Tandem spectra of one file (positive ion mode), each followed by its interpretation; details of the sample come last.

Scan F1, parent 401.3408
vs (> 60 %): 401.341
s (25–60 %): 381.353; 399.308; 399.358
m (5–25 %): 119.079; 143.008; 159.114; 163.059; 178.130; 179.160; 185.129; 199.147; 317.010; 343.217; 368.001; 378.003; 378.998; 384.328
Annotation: Tentative composition C27H45O2+. This scan alone may not settle the call. Some main peaks are unassigned, so the spectrum may be mixed. RT 5.8 min.

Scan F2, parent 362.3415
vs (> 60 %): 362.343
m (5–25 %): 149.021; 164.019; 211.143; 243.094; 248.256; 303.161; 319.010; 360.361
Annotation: Composition C24H44NO+; not identified further. This scan alone may not settle the call. RT 5.8 min.

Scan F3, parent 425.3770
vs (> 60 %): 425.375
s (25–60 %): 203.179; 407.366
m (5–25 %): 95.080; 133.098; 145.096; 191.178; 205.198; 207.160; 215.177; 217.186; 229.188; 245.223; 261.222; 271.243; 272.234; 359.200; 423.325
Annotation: Composition C30H49O+; not identified further. RT 5.8 min.

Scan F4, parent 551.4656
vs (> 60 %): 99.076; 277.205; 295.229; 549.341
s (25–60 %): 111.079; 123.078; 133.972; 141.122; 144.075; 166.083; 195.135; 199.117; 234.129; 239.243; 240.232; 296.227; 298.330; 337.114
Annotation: Tentative composition C34H63O5+. This scan alone may not settle the call. RT 5.9 min.

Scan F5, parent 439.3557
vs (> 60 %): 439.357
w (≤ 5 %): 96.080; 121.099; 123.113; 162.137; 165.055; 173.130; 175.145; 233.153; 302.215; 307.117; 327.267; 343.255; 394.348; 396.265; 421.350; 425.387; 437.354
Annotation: Tentative composition C30H47O2+. RT 5.9 min.

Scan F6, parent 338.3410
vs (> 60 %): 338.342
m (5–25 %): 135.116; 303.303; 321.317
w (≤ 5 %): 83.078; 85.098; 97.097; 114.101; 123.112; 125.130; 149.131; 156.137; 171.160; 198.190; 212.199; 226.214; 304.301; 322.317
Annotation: Likely the lipid FA 22:1 amide (C22H43NO, [M+H]+). RT 5.9 min.
Assigned peaks: 135.116 C10H15+ | 149.131 C11H17+ loss of C11H27NO | 156.137 C9H18NO+ loss of C13H26 | 212.199 C13H26NO+ loss of C9H18 | 226.214 C14H28NO+ loss of C8H16 | 303.303 C22H39+ loss of H2O + NH3 | 304.301 C21H38N+ loss of CH6O | 321.317 C22H41O+ loss of NH3 | 338.342 C22H44NO+ precursor

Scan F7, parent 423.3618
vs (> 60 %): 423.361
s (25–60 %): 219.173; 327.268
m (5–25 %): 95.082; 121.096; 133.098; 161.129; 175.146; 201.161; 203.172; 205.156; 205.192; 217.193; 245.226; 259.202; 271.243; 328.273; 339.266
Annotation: C30H47O+; most likely C30H46O as [M+H]+. No structure assigned. RT 6.0 min.
Assigned peaks: 175.146 C13H19+ | 201.161 C15H21+ | 205.156 C14H21O+ | 205.192 C15H25+ | 217.193 C16H25+ | 219.173 C15H23O+ | 245.226 C18H29+ loss of C12H18O | 259.202 C18H27O+ loss of C12H20 | 271.243 C20H31+ loss of C10H16O | 327.268 C23H35O+ loss of C7H12 | 339.266 C24H35O+ loss of C6H12 | 423.361 C30H47O+ precursor

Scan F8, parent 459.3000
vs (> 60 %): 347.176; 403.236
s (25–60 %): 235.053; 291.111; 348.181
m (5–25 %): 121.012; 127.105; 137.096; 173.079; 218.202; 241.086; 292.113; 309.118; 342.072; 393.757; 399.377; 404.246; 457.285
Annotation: [M+H]+ of C28H43O3P; best candidate, uncertain: bis(2,4-ditert-butylphenyl) hydrogen phosphite, CC(C)(C)c1ccc(OP(O)Oc2ccc(C(C)(C)C)cc2C(C)(C)C)c(C(C)(C)C)c1. RT 6.0 min.
Structure candidates for C28H43O3P [M+H]+, most likely first: bis(2,4-ditert-butylphenyl) hydrogen phosphite, CC(C)(C)c1ccc(OP(O)Oc2ccc(C(C)(C)C)cc2C(C)(C)C)c(C(C)(C)C)c1 0.50 | bis(2,6-ditert-butylphenyl) hydrogen phosphite, CC(C)(C)c1cccc(C(C)(C)C)c1OP(O)Oc1c(C(C)(C)C)cccc1C(C)(C)C 0.03 | something else 0.47
Assigned peaks: 291.111 C16H20O3P+ loss of C12H24 | 347.176 C20H28O3P+ loss of C8H16 | 403.236 C24H36O3P+ loss of C4H8

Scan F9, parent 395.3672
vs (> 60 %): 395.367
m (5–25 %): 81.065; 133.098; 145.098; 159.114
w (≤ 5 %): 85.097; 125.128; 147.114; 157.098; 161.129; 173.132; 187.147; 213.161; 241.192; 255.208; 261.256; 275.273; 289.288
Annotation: Composition C29H47+; not identified further. This scan alone may not settle the call. RT 6.0 min.

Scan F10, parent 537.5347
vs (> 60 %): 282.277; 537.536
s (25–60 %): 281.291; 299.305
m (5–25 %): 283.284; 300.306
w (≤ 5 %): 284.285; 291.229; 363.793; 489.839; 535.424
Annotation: Tentatively N-[2-(hexadecanoylamino)ethyl]hexadecanamide, CCCCCCCCCCCCCCCC(=O)NCCNC(=O)CCCCCCCCCCCCCCC or a related isomer (C34H68N2O2, [M+H]+). Likely class: Fatty Acyls. RT 6.0 min.
Structure candidates for C34H68N2O2 [M+H]+, most likely first: N-[2-(hexadecanoylamino)ethyl]hexadecanamide, CCCCCCCCCCCCCCCC(=O)NCCNC(=O)CCCCCCCCCCCCCCC 0.66 | something else 0.34
Assigned peaks: 281.291 C18H37N2+ | 282.277 C18H36NO+ | 299.305 C18H39N2O+ | 537.536 C34H69N2O2+ precursor

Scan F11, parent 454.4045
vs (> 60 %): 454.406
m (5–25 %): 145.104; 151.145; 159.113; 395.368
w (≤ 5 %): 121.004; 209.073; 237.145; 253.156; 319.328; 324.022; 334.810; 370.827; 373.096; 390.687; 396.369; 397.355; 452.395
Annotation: Tentative composition C31H52NO+. Another ion of the same compound would help confirm this. RT 6.0 min.

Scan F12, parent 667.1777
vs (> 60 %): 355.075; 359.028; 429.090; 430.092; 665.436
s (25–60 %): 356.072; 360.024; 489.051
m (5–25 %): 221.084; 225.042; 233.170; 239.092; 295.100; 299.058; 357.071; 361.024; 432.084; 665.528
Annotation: Reads as siloxane background ion. This scan alone may not settle the call. RT 6.1 min.

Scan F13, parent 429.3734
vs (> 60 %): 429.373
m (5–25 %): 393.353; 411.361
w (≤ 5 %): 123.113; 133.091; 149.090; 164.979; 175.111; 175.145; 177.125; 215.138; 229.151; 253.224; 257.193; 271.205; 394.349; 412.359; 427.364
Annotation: Tentative composition C29H49O2+. RT 6.1 min.

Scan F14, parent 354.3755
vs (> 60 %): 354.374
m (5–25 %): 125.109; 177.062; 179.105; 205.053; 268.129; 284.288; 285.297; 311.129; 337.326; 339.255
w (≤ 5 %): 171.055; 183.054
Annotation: Tentative composition C23H48NO+. This scan alone may not settle the call. RT 6.1 min.

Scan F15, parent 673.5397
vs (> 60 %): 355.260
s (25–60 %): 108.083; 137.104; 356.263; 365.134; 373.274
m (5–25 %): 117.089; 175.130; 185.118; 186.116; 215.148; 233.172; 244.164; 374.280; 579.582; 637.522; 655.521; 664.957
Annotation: Tentative composition C42H73O6+. RT 6.2 min.
Assigned peaks: 117.089 C6H13O2+ | 185.118 C10H17O3+ | 233.172 C12H25O4+ | 355.260 C24H35O2+ | 373.274 C24H37O3+ | 637.522 C42H69O4+ loss of 2 H2O | 655.521 C42H71O5+ loss of H2O

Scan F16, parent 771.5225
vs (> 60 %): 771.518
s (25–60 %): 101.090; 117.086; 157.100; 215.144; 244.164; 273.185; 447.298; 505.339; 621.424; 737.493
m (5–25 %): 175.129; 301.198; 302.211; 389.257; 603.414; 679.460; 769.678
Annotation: Tentative composition C44H77NaO7P+. Another ion of the same compound would help confirm this. RT 6.2 min.
Assigned peaks: 157.100 C12H13+ | 215.144 C15H19O+ | 273.185 C18H25O2+ | 771.518 C44H77NaO7P+ precursor

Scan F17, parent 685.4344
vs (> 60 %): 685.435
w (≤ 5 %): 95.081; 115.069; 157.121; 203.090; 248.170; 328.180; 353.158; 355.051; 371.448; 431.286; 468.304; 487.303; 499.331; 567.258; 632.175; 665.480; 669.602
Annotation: Composition C42H63NaO4P+; not identified further. Another ion of the same compound would help confirm this. RT 6.3 min.

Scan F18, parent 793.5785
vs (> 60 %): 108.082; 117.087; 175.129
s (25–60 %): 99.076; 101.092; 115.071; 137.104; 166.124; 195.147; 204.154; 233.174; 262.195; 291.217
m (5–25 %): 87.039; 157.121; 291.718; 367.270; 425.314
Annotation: Tentative composition C44H83NaO8P+. Another ion of the same compound would help confirm this. Some main peaks are unassigned, so the spectrum may be mixed. RT 6.3 min.

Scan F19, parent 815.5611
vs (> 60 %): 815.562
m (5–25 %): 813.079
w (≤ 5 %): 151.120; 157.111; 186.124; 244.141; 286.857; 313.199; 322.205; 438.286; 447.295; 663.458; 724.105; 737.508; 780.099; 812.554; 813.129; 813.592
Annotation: Tentative composition C46H81NaO8P+. Another ion of the same compound would help confirm this. RT 6.4 min.

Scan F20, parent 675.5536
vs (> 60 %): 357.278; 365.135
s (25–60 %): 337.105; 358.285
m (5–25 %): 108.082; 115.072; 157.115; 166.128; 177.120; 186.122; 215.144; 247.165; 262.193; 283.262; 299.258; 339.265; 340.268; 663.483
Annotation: Tentative composition C42H75O6+. This scan alone may not settle the call. RT 6.4 min.
Assigned peaks: 215.144 C15H19O+ | 283.262 C18H35O2+ | 299.258 C18H35O3+ | 339.265 C24H35O+ | 357.278 C24H37O2+

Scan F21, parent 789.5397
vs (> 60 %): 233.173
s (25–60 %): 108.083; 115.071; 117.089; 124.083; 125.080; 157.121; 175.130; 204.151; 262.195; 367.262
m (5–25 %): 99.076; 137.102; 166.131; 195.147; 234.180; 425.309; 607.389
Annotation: Tentative composition C46H78O8P+. Another ion of the same compound would help confirm this. Some main peaks are unassigned, so the spectrum may be mixed. RT 6.4 min.

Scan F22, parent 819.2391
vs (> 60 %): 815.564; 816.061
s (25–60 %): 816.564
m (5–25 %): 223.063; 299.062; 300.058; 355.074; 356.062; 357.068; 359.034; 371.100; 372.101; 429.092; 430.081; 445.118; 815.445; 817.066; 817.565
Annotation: Reads as siloxane background ion. This scan alone may not settle the call. RT 6.4 min.

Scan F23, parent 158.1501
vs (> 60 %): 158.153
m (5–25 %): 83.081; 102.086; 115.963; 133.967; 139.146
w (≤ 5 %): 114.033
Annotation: Reads as inorganic or metal-containing ion. This scan alone may not settle the call. RT 6.4 min.

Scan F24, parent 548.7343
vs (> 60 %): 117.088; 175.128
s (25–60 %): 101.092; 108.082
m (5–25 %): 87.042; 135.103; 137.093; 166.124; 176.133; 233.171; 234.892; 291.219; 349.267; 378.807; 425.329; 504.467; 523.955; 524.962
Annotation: By mass alone: 108.082 C7H10N+, 87.042 C4H7O2+. RT 6.5 min.

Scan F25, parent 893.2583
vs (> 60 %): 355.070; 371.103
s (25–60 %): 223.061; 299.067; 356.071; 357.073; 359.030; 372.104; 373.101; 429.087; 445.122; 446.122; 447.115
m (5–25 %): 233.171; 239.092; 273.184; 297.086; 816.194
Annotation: Reads as siloxane background ion. This scan alone may not settle the call. RT 6.8 min.

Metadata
Source: Homo sapiens
MS platform: maXis
Material: feces
Clinical group: healthy
Dataset: DrugMetabolism
Repository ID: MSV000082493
